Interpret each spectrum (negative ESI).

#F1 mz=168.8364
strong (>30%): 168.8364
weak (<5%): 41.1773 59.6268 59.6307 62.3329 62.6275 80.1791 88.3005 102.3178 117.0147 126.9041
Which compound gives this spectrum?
Likely inorganic or metal-containing ion. This scan alone may not settle the call. Eluted at 463 s. CE 77.

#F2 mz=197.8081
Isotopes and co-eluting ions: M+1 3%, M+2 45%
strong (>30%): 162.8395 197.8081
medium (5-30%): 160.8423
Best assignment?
Likely inorganic or metal-containing ion. Eluted at 463 s. CE 77.

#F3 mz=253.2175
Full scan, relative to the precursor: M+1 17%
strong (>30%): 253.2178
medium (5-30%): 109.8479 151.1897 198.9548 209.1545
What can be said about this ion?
Likely formula C16H30O2 ([M-H]-, ion C16H29O2-). Eluted at 463 s. CE 77.

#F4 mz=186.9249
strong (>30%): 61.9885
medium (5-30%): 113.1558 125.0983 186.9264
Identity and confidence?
Likely inorganic or metal-containing ion. This scan alone may not settle the call. Eluted at 463 s. CE 77.

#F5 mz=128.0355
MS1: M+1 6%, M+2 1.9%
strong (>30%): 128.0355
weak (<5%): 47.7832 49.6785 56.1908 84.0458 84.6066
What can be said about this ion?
Ion formula C5H6NO3-; adduct and structure open. This scan alone may not settle the call. Eluted at 464 s. CE 77.

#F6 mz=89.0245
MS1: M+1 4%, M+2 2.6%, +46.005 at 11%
strong (>30%): 43.0190 [C2H3O-] 89.0245 [precursor]
medium (5-30%): 41.0034 [C2HO-]
weak (<5%): 48.6589 61.5995 72.7116
Best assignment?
Ion formula C3H5O3-; adduct and structure open. Eluted at 464 s. CE 77.

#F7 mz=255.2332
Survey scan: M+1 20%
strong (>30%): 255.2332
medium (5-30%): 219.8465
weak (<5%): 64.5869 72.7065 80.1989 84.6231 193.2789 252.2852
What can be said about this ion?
Ion formula C16H31O2-; adduct and structure open. This scan alone may not settle the call. Eluted at 465 s. CE 77.

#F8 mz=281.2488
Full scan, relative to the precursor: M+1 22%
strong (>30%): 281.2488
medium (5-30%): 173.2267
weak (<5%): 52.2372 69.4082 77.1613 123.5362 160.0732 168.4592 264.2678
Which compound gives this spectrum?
Ion formula C18H33O2-; adduct and structure open. This scan alone may not settle the call. Eluted at 465 s. CE 77.

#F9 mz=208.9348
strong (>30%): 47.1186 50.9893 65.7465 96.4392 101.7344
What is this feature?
Best ion formula, uncertain: C5H3Cl2N2OS-. This scan alone may not settle the call. Some main peaks are unassigned, so the spectrum may be mixed. Eluted at 465 s. CE 77.

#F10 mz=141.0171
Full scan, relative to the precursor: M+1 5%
strong (>30%): 59.0139 [C2H3O2-]
Annotation?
Best ion formula, uncertain: C4H6NaO4-. Another ion of the same compound would help confirm this. Eluted at 465 s. CE 77.

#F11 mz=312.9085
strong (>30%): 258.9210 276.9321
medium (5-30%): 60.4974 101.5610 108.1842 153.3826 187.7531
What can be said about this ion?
Probably not a sample metabolite as such: silver adduct ion, AgC8H4N3O2S-. Eluted at 465 s. CE 77.

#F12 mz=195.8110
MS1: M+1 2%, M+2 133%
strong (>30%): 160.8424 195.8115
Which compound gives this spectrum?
Likely inorganic or metal-containing ion. This scan alone may not settle the call. Eluted at 466 s. CE 77.

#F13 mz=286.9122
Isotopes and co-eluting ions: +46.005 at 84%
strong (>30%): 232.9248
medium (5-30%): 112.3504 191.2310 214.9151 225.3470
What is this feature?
Likely inorganic or metal-containing ion. This scan alone may not settle the call. Eluted at 466 s. CE 77.

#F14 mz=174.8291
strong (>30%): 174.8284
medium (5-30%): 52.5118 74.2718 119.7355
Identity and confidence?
Likely inorganic or metal-containing ion. This scan alone may not settle the call. Eluted at 466 s. CE 77.

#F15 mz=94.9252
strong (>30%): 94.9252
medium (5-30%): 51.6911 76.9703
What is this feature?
Likely inorganic or metal-containing ion. This scan alone may not settle the call. Eluted at 466 s. CE 77.

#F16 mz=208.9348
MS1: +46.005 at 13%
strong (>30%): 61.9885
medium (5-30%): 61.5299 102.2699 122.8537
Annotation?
Best ion formula, uncertain: C5H3Cl2N2OS-. This scan alone may not settle the call. Some main peaks are unassigned, so the spectrum may be mixed. Eluted at 468 s. CE 77.

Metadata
MS platform: Thermo Orbitrap Exploris 240
Preparation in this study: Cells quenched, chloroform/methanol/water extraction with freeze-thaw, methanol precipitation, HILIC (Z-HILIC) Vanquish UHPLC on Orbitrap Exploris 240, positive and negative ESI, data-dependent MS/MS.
Run type: pooled QC
Run details: material: Bacterial cells
Title: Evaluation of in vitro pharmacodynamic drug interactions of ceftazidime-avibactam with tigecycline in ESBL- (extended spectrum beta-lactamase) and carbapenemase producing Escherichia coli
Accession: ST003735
